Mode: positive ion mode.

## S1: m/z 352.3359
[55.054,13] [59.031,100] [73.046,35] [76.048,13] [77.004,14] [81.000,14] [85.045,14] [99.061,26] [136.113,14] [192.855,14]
By mass alone: 55.054 C4H7+. Observed at 648 s.

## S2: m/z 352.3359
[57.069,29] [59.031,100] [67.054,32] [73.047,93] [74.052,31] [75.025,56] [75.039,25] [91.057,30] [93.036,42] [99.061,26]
By mass alone: 67.054 C5H7+, 57.069 C4H9+. Observed at 641 s.

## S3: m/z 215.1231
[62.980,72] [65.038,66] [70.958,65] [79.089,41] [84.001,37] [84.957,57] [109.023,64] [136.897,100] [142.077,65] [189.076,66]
Unknown. Observed at 651 s.

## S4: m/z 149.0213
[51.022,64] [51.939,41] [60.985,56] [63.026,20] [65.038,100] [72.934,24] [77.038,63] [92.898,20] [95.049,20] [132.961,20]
Best ion formula, uncertain: C8H5O3+. This scan alone may not settle the call. (p = 0.70). Observed at 628 s.
Annotated peaks: 51.022 C4H3+ (loss of C4H2O3); 65.038 C5H5+ (loss of C3O3); 77.038 C6H5+ (loss of C2O3)

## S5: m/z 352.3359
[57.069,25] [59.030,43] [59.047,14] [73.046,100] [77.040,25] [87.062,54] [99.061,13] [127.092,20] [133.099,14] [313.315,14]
By mass alone: 133.099 C10H13+, 57.069 C4H9+. Observed at 611 s.

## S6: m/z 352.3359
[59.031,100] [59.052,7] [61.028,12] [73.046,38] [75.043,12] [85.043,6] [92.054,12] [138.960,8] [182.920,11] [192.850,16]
By mass alone: 75.043 C3H7O2+, 61.028 C2H5O2+. Observed at 636 s.

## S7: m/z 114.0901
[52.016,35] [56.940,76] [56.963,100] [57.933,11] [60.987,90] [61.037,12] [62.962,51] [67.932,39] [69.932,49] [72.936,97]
The ion is C6H12NO+. This scan alone may not settle the call. Much of the strong signal is not assigned to this ion. Observed at 632 s.

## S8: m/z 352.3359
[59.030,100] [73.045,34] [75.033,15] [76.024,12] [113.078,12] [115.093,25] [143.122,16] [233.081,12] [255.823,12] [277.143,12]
No annotation. Observed at 630 s.

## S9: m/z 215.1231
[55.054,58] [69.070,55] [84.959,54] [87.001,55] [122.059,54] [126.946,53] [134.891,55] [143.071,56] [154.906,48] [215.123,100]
By mass alone: 69.070 C5H9+. Observed at 650 s.

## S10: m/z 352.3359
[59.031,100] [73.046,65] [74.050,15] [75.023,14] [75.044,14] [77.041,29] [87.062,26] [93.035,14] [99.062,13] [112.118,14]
By mass alone: 75.044 C3H7O2+. Observed at 653 s.

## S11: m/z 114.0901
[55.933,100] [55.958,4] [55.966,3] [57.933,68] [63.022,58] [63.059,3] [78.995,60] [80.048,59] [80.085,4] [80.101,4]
Reads as inorganic or metal-containing ion. (p = 0.80). Observed at 613 s.

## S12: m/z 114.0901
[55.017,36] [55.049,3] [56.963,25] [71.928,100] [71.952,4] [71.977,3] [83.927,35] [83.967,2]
The ion is C6H12NO+. This scan alone may not settle the call. Much of the strong signal is not assigned to this ion. Observed at 637 s.

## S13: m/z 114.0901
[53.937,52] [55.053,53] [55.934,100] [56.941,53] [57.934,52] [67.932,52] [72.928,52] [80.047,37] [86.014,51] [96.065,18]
Best ion formula, uncertain: C6H12NO+. Much of the strong signal is not assigned to this ion. Observed at 643 s.

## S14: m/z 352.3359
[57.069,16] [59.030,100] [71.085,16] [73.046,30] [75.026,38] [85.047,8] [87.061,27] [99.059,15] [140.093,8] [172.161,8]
By mass alone: 71.085 C5H11+, 57.069 C4H9+. Observed at 625 s.

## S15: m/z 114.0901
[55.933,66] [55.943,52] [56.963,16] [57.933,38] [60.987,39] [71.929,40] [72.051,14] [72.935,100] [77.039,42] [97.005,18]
Reads as inorganic or metal-containing ion. (p = 0.80). Observed at 624 s.

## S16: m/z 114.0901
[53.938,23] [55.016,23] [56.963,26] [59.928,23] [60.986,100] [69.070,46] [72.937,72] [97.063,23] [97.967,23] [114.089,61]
The ion is C6H12NO+. This scan alone may not settle the call. Much of the strong signal is not assigned to this ion. Observed at 600 s.

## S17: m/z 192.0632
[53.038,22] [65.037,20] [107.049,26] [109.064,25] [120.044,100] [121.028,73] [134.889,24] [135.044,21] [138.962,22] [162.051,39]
Best ion formula, uncertain: C10H10NO3+. This scan alone may not settle the call. Observed at 608 s.

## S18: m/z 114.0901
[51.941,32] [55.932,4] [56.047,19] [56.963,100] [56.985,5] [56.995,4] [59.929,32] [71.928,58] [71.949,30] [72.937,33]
Best ion formula, uncertain: C6H12NO+. This scan alone may not settle the call. Much of the strong signal is not assigned to this ion. Observed at 600 s.

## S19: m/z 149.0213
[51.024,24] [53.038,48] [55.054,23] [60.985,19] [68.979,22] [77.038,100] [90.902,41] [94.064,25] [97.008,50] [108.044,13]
Best ion formula, uncertain: C8H5O3+. This scan alone may not settle the call. Observed at 621 s.

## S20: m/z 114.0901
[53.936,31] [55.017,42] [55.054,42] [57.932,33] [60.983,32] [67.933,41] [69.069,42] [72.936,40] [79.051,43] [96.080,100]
The ion is C6H12NO+. This scan alone may not settle the call. Observed at 612 s.

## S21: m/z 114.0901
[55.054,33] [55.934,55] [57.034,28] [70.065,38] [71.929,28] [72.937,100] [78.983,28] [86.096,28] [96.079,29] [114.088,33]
Likely formula C6H11NO ([M+H]+, ion C6H12NO+). Much of the strong signal is not assigned to this ion. Observed at 606 s.

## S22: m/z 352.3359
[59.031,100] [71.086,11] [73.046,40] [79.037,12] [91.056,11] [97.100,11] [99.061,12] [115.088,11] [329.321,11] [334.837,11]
By mass alone: 97.100 C7H13+, 79.037 C2H7O3+, 71.086 C5H11+. Observed at 636 s.

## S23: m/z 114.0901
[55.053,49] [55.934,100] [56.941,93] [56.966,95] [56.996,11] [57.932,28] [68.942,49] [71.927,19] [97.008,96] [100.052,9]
Best ion formula, uncertain: C6H12NO+. This scan alone may not settle the call. Much of the strong signal is not assigned to this ion. Observed at 619 s.

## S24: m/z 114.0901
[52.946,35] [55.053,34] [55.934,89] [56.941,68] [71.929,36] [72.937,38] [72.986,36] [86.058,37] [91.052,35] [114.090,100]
Best ion formula, uncertain: C6H12NO+. Much of the strong signal is not assigned to this ion. Observed at 637 s.

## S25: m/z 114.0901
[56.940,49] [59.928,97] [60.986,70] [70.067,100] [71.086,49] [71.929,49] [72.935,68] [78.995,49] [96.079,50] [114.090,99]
Best ion formula, uncertain: C6H12NO+. Much of the strong signal is not assigned to this ion. Observed at 642 s.

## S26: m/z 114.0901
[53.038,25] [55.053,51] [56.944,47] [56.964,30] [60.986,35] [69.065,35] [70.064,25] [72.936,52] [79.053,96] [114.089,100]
Best ion formula, uncertain: C6H12NO+. Much of the strong signal is not assigned to this ion. Observed at 624 s.

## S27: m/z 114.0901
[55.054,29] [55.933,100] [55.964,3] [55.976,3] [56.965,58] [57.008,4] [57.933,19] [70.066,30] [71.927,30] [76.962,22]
Reads as inorganic or metal-containing ion. (p = 0.80). Observed at 607 s.

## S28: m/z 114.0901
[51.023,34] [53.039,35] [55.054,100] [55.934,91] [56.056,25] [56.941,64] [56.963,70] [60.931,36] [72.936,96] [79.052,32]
The ion is C6H12NO+. This scan alone may not settle the call. Much of the strong signal is not assigned to this ion. Observed at 648 s.

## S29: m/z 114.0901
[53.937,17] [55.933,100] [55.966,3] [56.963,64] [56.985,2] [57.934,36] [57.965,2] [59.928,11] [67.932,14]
Reads as inorganic or metal-containing ion. (p = 0.80). Observed at 649 s.

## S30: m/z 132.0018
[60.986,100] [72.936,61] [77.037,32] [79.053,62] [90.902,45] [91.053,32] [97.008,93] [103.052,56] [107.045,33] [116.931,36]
Reads as inorganic or metal-containing ion. This scan alone may not settle the call. (p = 0.75). Observed at 614 s.

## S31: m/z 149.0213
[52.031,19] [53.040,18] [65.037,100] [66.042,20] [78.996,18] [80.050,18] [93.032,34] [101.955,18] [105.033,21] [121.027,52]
Neutral losses: CO to 121.027. By mass alone: 65.037 C5H5+. Observed at 602 s.

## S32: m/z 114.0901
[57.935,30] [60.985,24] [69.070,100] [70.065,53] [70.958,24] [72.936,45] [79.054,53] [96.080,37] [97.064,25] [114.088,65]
Tentative formulas, best first: C6H12NO+, score 0.87. Under C6H12NO+: assigned ions: 97.064 C6H9O+, 96.080 C6H10N+, 79.054 C6H7+, 70.065 C4H8N+, 69.070 C5H9+. Neutral losses: NH3 to 97.064, H2O to 96.080, H2O + NH3 to 79.054, CH3NO to 69.070. Observed at 619 s.

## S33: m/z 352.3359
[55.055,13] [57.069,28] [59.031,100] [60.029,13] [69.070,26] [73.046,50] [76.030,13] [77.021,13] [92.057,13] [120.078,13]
By mass alone: 69.070 C5H9+, 57.069 C4H9+. Observed at 631 s.

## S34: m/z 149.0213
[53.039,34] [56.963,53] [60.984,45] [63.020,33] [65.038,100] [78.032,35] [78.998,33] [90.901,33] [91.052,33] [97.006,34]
Best ion formula, uncertain: C8H5O3+. This scan alone may not settle the call. Much of the strong signal is not assigned to this ion. Observed at 603 s.

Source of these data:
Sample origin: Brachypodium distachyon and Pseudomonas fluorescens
Mass spectrometer: 6520 Quadrupole Time-of-Flight LC/MS
Strain: Bd21 and SBW25
Material: plant growth solution
Dataset: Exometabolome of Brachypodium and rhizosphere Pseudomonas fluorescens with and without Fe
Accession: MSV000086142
